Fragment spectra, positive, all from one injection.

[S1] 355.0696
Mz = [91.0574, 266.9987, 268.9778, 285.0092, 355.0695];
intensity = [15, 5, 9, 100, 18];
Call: Likely siloxane background ion. Confidence 0.95. Observed at 5 s.

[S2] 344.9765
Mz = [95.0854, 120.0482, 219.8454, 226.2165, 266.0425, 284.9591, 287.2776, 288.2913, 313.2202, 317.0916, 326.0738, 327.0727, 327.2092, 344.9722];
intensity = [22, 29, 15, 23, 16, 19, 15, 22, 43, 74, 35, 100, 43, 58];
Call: Fragments with one fitting formula: 95.0854 C7H11+. Observed at 20 s.

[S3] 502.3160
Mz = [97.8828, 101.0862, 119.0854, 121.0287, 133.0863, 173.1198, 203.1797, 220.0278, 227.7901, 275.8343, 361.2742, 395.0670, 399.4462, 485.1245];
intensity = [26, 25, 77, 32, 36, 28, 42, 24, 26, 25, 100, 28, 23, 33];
label = ["", "", "C9H11+", "C7H5O2+", "", "C12H15N+•", "C15H23+", "", "", "", "C23H37O3+", "", "", ""]
Call: Tentative composition C29H44NO6+. This scan alone may not settle the call. Confidence 0.74. Observed at 22 s.

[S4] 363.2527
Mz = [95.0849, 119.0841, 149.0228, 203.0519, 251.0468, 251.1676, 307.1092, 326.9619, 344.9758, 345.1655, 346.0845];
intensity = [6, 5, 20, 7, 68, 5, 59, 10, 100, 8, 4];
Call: Tentative composition C22H35O4+. Some main peaks are unassigned, so the spectrum may be mixed. Observed at 24 s.

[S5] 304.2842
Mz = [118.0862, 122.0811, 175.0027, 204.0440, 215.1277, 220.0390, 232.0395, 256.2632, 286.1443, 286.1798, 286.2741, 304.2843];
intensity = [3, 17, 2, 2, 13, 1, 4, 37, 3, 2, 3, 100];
label = ["C5H12NO2+", "C4H12NO3+", "", "", "", "", "", "C16H34NO+ (loss of CH4O2)", "", "", "C17H36NO2+ (loss of H2O)", "C17H38NO3+ (precursor)"]
Call: Tentatively N,N-bis(2-hydroxyethyl)tridecan-1-amine oxide, CCCCCCCCCCCCC[N+]([O-])(CCO)CCO or a related isomer (C17H37NO3, [M+H]+). Class: Organonitrogen compounds. Confidence 0.64. Observed at 26 s.
Ranked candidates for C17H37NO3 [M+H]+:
0.64 N,N-bis(2-hydroxyethyl)tridecan-1-amine oxide, CCCCCCCCCCCCC[N+]([O-])(CCO)CCO
0.03 CC(C)CCCCCCCCCC[N+]([O-])(CCO)CCO (in silico)
0.33 not listed

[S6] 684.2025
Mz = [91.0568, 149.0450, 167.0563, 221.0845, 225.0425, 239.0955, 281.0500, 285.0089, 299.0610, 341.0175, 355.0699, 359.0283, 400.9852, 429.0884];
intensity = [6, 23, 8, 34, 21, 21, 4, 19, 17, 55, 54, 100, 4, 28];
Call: Likely siloxane background ion. Confidence 0.95. Observed at 27 s.

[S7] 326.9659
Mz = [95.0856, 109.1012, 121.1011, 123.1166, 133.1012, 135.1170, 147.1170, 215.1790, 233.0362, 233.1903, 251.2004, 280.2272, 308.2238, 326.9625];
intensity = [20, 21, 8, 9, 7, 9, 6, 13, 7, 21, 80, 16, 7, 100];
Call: Fragments with one fitting formula: 123.1166 C9H15+, 121.1011 C9H13+, 109.1012 C8H13+, 95.0856 C7H11+. Observed at 29 s.

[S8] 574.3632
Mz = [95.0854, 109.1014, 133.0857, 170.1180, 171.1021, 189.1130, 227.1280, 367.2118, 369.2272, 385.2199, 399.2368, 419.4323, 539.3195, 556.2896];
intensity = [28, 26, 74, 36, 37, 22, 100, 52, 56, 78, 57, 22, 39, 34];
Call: Fragments with one fitting formula: 171.1021 C9H15O3+, 170.1180 C9H16NO2+, 109.1014 C8H13+, 95.0854 C7H11+. Observed at 33 s.

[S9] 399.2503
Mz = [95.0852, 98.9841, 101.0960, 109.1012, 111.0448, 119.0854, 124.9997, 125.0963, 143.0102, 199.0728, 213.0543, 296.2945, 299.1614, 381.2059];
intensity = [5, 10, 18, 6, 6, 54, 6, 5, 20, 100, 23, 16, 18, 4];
label = ["C7H11+", "H4O4P+", "C6H13O+", "C8H13+", "C6H7O2+", "C9H11+", "C2H6O4P+", "C8H13O+", "C2H8O5P+", "C6H16O5P+", "", "", "C12H28O6P+", ""]
Call: [M+H]+ of C18H39O7P; best candidate, uncertain: Tri(butoxyethyl)phosphate, CCCCOCCOP(=O)(OCCOCCCC)OCCOCCCC. Class: Organic phosphoric acids and derivatives. Confidence 0.61. Observed at 45 s.
Ranked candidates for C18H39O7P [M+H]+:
0.61 Tri(butoxyethyl)phosphate, CCCCOCCOP(=O)(OCCOCCCC)OCCOCCCC
0.05 tris[1-(2-methylpropoxy)ethyl] phosphate, CC(C)COC(C)OP(=O)(OC(C)OCC(C)C)OC(C)OCC(C)C
0.03 tris[2-(2-methylpropoxy)ethyl] phosphate, CC(C)COCCOP(=O)(OCCOCC(C)C)OCCOCC(C)C
0.31 not listed

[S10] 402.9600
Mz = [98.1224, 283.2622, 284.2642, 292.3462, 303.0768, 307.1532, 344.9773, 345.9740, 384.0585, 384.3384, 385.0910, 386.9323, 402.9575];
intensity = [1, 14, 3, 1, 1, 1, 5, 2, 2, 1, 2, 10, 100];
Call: Likely inorganic or metal-containing ion. This scan alone may not settle the call. Confidence 0.67. Observed at 60 s.

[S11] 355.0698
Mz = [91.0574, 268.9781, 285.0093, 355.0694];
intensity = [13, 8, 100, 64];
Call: Likely siloxane background ion. Confidence 0.95. Observed at 69 s.

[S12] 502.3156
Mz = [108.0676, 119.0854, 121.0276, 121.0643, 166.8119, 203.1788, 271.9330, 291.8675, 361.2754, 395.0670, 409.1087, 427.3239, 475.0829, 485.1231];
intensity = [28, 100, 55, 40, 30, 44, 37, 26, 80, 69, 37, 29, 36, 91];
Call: Tentative composition C29H44NO6+. This scan alone may not settle the call. Observed at 85 s.

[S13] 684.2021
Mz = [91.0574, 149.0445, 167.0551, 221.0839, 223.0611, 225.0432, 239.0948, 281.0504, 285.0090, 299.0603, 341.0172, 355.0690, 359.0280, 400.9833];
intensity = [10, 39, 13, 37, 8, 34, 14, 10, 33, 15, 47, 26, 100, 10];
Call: Likely siloxane background ion. Confidence 0.95. Observed at 88 s.

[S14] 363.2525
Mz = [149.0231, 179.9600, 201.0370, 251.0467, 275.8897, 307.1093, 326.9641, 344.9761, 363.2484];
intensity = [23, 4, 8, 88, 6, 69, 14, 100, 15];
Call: Tentative composition C22H35O4+. Some main peaks are unassigned, so the spectrum may be mixed. Observed at 90 s.

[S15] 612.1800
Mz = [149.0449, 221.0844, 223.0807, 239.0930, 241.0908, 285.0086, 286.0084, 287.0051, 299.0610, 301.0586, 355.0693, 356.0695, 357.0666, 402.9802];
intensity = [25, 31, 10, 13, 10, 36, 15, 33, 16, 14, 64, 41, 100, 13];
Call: Likely siloxane background ion. This scan alone may not settle the call. Confidence 0.83. Observed at 91 s.

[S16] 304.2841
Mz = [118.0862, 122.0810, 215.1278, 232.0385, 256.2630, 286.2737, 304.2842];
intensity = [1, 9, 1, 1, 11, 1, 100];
label = ["C5H12NO2+", "C4H12NO3+", "", "", "C16H34NO+ (loss of CH4O2)", "C17H36NO2+ (loss of H2O)", "C17H38NO3+ (precursor)"]
Call: Tentatively N,N-bis(2-hydroxyethyl)tridecan-1-amine oxide, CCCCCCCCCCCCC[N+]([O-])(CCO)CCO or a related isomer (C17H37NO3, [M+H]+). Class: Organonitrogen compounds. Confidence 0.52. Observed at 93 s.
Ranked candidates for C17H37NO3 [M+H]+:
0.39 N,N-bis(2-hydroxyethyl)tridecan-1-amine oxide, CCCCCCCCCCCCC[N+]([O-])(CCO)CCO
0.61 not listed

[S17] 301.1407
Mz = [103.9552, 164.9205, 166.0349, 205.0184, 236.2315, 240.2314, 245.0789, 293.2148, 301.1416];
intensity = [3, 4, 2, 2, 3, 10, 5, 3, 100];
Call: Tentative composition C16H22NaO4+. Observed at 113 s.

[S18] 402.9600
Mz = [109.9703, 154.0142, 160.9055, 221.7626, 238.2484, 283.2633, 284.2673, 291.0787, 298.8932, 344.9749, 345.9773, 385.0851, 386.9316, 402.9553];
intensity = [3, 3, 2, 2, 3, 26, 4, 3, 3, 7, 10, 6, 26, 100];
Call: Likely inorganic or metal-containing ion. This scan alone may not settle the call. Confidence 0.67. Observed at 120 s.

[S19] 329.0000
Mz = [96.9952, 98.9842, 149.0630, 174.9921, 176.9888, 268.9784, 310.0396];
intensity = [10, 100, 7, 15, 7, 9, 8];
label = ["CH5O3S+", "C2H4KO2+", "C6H13O2S+", "", "C6H6KN2S+", "", ""]
Call: Tentatively sultiame, NS(=O)(=O)c1ccc(N2CCCCS2(=O)=O)cc1 or a related isomer (C10H14N2O4S2, [M+K]+). Confidence 0.50. Observed at 122 s.
Ranked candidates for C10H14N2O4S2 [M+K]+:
0.43 sultiame, NS(=O)(=O)c1ccc(N2CCCCS2(=O)=O)cc1
0.57 not listed

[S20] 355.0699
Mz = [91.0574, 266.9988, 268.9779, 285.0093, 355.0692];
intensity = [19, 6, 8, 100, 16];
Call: Likely siloxane background ion. Confidence 0.95. Observed at 131 s.

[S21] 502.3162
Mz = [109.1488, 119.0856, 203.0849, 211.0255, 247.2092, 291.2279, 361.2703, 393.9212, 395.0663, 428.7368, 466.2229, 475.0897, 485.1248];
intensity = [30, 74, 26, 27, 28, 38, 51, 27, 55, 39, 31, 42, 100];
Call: Tentative composition C29H44NO6+. This scan alone may not settle the call. Observed at 148 s.

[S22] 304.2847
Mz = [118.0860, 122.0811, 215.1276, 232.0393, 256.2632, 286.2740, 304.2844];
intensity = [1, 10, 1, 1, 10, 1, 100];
label = ["C5H12NO2+", "C4H12NO3+", "", "", "C16H34NO+ (loss of CH4O2)", "C17H36NO2+ (loss of H2O)", "C17H38NO3+ (precursor)"]
Call: Tentatively N,N-bis(2-hydroxyethyl)tridecan-1-amine oxide, CCCCCCCCCCCCC[N+]([O-])(CCO)CCO or a related isomer (C17H37NO3, [M+H]+). Class: Organonitrogen compounds. Confidence 0.52. Observed at 150 s.
Ranked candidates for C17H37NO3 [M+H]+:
0.39 N,N-bis(2-hydroxyethyl)tridecan-1-amine oxide, CCCCCCCCCCCCC[N+]([O-])(CCO)CCO
0.61 not listed

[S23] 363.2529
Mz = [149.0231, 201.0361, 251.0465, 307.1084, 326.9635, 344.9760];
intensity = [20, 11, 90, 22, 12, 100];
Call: Tentative composition C22H35O4+. Some main peaks are unassigned, so the spectrum may be mixed. Observed at 151 s.

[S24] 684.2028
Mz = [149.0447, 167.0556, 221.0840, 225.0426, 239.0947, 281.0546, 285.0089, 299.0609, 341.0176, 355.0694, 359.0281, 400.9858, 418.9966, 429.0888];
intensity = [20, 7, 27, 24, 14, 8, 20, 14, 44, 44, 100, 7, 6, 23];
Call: Likely siloxane background ion. Confidence 0.95. Observed at 154 s.

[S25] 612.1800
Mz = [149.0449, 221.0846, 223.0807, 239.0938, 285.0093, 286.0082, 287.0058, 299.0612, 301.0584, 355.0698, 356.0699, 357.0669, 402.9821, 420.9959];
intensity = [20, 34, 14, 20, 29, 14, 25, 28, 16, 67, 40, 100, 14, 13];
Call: Likely siloxane background ion. This scan alone may not settle the call. Confidence 0.87. Observed at 156 s.

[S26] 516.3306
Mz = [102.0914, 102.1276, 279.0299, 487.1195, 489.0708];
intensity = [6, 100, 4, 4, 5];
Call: Ranked ion formulas (unconfirmed): C30H46NO6+ (55% of fragment height). Fragments with one fitting formula: 102.1276 C6H16N+, 102.0914 C5H12NO+. Observed at 166 s.

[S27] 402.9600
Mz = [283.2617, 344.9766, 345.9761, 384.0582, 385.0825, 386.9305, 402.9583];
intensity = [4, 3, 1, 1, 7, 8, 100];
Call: Likely inorganic or metal-containing ion. This scan alone may not settle the call. Confidence 0.62. Observed at 185 s.

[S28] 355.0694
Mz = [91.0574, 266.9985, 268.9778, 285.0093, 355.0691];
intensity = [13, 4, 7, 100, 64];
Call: Likely siloxane background ion. Confidence 0.95. Observed at 195 s.

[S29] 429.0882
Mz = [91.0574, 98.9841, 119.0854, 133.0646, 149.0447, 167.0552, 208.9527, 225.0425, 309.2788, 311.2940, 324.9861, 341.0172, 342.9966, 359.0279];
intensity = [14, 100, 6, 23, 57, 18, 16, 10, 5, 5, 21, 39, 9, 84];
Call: Likely siloxane background ion. Confidence 0.95. Observed at 213 s.

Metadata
Sample origin: Homo sapiens
Mass spectrometer: LTQ Orbitrap Velos
Preparation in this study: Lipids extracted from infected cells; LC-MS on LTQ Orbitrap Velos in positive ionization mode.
Material: cells
Time: 0 h post-infection
Strain: 2B4
Dose: MOI 5
Method: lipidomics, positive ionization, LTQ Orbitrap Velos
Treatment: icSARS-CoV delta ORF6 mutant infection
Dataset: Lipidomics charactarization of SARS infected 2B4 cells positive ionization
Keywords: proteomics
Accession: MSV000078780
